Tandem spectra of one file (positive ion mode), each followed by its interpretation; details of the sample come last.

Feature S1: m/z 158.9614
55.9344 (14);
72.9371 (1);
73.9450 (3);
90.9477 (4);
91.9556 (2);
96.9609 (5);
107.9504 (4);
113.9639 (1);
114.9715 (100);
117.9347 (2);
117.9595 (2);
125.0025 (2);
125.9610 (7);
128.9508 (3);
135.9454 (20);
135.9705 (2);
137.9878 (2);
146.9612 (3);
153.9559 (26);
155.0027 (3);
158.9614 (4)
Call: Reads as inorganic or metal-containing ion. Retention time: 0.9 min.

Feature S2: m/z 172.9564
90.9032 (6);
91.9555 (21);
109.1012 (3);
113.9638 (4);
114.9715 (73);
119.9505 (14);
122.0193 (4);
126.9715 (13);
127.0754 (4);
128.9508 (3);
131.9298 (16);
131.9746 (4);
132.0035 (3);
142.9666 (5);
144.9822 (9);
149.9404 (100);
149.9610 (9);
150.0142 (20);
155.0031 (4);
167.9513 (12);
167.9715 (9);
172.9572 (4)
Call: Reads as inorganic or metal-containing ion. Retention time: 0.9 min.

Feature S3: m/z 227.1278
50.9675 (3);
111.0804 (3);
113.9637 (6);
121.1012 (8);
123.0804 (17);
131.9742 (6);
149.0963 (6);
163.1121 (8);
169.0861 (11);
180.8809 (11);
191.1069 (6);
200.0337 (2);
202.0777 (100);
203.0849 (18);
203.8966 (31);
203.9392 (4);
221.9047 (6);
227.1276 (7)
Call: Ion C12H19O4+, likely [M+H]+ of C12H18O4; structure open. Much of the strong signal is not assigned to this ion. Retention time: 0.9 min.

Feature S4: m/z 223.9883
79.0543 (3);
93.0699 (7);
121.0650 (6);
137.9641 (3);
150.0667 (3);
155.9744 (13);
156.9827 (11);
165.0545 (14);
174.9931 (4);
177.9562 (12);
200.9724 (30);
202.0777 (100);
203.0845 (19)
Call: Reads as metal adduct ion. Retention time: 0.9 min.

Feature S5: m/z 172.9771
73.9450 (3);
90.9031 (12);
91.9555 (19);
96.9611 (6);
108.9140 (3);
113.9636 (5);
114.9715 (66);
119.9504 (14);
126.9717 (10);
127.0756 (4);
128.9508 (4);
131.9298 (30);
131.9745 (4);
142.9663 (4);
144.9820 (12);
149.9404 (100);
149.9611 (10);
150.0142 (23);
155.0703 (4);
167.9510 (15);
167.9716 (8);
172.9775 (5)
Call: Reads as inorganic or metal-containing ion. Retention time: 0.9 min.

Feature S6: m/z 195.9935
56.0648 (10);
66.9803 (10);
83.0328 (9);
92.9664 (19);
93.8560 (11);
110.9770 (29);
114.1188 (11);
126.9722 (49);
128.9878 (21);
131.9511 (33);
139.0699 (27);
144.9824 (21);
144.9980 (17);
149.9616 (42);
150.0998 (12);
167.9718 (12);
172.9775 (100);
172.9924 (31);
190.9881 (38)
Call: Reads as inorganic or metal-containing ion. Retention time: 0.9 min.

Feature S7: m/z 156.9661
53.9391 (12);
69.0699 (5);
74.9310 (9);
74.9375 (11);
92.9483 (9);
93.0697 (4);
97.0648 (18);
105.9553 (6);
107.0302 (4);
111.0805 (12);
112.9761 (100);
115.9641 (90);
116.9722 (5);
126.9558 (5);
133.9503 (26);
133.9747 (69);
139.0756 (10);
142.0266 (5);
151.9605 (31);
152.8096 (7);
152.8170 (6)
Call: Reads as inorganic or metal-containing ion. Retention time: 0.9 min.

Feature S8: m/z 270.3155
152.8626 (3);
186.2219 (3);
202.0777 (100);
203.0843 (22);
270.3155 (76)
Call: Tentative composition C18H40N+. This scan alone may not settle the call. Much of the strong signal is not assigned to this ion. Retention time: 0.9 min.

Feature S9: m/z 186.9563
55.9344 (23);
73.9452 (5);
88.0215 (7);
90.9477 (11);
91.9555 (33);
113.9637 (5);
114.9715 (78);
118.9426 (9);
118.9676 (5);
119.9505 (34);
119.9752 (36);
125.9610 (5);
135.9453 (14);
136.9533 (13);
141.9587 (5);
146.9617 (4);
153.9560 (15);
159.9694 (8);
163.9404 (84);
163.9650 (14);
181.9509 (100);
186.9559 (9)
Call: Reads as inorganic or metal-containing ion. Retention time: 0.9 min.

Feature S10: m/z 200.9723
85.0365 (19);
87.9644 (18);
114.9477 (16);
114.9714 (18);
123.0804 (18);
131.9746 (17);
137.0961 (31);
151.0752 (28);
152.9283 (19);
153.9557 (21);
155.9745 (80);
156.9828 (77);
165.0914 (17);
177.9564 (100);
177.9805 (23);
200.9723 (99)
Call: Reads as iron adduct ion (FeC5H7NO4+). Retention time: 1.0 min.

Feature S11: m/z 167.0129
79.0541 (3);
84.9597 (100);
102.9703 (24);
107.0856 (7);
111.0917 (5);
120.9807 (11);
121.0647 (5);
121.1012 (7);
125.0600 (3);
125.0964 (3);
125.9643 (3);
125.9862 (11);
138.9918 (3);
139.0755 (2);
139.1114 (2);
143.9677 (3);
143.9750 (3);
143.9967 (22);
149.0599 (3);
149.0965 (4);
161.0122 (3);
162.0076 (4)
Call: Reads as inorganic or metal-containing ion. Retention time: 1.0 min.

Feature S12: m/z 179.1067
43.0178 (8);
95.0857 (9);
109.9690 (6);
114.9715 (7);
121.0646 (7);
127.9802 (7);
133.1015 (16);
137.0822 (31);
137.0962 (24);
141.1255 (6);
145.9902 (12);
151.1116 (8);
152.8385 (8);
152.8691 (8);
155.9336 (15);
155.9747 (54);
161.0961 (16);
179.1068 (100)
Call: Composition C11H15O2+; not identified further. This scan alone may not settle the call. Retention time: 1.0 min.

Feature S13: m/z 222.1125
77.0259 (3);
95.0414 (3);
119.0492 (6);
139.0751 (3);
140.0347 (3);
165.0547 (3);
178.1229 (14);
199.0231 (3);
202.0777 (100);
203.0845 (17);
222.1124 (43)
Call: Tentative composition C12H16NO3+. This ion alone may not settle the call. Much of the strong signal is not assigned to this ion. Retention time: 1.0 min.

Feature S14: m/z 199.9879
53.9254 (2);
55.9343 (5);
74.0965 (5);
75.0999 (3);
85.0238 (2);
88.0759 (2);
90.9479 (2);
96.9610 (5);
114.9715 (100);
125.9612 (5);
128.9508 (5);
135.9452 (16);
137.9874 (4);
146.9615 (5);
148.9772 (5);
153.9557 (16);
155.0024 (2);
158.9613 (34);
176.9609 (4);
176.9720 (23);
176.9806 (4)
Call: Reads as inorganic or metal-containing ion. Retention time: 1.0 min.

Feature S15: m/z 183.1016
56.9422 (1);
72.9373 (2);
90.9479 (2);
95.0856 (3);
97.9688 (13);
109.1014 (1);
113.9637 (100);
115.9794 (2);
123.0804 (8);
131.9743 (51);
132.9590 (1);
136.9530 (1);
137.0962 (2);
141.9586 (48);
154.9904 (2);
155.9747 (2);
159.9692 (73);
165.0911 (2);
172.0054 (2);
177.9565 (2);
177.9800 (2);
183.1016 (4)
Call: Reads as inorganic or metal-containing ion. This scan alone may not settle the call. Retention time: 1.0 min.

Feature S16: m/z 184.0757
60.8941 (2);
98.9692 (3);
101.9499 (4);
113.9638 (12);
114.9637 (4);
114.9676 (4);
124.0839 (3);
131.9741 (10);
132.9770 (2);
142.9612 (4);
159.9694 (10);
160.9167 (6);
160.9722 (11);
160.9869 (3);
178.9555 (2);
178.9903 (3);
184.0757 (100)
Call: Reads as inorganic or metal-containing ion. Retention time: 1.0 min.

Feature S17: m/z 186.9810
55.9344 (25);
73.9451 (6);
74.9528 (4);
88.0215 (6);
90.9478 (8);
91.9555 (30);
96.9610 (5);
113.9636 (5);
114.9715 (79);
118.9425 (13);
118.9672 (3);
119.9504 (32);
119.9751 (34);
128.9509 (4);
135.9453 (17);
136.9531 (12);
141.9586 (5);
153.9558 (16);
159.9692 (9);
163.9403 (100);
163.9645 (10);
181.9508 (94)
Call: Reads as inorganic or metal-containing ion. Retention time: 1.0 min.

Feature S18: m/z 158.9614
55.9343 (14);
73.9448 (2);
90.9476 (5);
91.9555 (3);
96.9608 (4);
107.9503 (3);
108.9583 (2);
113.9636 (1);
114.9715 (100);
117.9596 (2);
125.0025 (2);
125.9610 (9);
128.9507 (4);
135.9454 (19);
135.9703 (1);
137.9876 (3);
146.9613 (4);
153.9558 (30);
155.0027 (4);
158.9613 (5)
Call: Reads as inorganic or metal-containing ion. Retention time: 1.0 min.

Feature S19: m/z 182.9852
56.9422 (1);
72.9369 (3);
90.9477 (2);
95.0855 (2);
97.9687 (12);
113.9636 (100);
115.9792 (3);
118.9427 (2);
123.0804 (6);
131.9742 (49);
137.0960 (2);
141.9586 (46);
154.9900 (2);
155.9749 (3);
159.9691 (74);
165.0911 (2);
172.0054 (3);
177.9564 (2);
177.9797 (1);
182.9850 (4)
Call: Reads as inorganic or metal-containing ion. Retention time: 1.0 min.

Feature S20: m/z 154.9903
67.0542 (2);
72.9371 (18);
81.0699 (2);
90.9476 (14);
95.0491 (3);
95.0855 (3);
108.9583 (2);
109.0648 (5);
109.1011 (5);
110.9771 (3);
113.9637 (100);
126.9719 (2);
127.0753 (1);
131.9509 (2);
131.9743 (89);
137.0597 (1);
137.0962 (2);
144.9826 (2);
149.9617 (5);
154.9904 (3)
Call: Reads as inorganic or metal-containing ion. Retention time: 1.0 min.

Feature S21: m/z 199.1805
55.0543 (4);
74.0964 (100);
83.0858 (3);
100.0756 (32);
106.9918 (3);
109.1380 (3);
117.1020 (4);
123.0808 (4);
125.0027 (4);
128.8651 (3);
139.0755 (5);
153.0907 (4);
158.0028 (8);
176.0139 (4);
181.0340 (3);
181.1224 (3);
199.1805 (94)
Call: Tentatively 3-cyclohexyl-1,1-diethylurea, CCN(CC)C(=O)NC1CCCCC1 or a related isomer (C11H22N2O, [M+H]+). Retention time: 1.0 min.
Chance of each structure for C11H22N2O [M+H]+: 3-cyclohexyl-1,1-diethylurea, CCN(CC)C(=O)NC1CCCCC1: 0.47; not listed: 0.53

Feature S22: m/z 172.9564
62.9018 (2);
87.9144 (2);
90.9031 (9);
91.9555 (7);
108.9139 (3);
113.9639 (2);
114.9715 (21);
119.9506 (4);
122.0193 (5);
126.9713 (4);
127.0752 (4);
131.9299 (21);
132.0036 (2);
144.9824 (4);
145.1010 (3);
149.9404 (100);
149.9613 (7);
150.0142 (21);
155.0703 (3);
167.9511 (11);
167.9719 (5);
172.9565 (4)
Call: Reads as inorganic or metal-containing ion. Retention time: 1.0 min.

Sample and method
Acquired on: Orbitrap Exploris 480
Study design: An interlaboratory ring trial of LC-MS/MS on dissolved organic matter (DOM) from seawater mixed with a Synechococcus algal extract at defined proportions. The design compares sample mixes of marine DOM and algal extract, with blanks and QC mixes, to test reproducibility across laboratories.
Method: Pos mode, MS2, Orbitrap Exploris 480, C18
Run type: pooled QC
Project: DOM Interlab Ring Trial LCMS - Lab 26
